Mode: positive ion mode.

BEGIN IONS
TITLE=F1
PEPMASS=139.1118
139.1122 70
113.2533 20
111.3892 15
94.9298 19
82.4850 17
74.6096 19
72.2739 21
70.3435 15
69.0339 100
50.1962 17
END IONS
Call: Ion C9H15O+, likely [M+H]+ of C9H14O; structure open. Observed at 13.2 min. CE 35.

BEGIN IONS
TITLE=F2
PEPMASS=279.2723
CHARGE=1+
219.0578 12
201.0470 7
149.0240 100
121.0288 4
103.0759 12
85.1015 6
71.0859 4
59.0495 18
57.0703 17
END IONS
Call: Composition C15H36NO3+; not identified further. The selected precursor is its M+1 isotope peak. The spectrum may be mixed. Observed at 13.2 min. CE 35.

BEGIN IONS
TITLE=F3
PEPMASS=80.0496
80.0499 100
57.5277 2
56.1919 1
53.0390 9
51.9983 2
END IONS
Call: Composition C5H6N+; not identified further. This scan alone may not settle the call. (p = 0.97). Observed at 13.2 min. CE 35.
Annotated peaks: 80.0499 precursor; 53.0390 C4H5+

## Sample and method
Species: Vibrio cholerae
Acquired on: Thermo Fusion Orbitrap
Study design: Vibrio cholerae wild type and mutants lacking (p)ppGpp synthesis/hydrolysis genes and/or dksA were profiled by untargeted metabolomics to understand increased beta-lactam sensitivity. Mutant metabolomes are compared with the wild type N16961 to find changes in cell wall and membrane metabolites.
Material: bacterial cells
Method: hilic pos
Strain: N16961 background
This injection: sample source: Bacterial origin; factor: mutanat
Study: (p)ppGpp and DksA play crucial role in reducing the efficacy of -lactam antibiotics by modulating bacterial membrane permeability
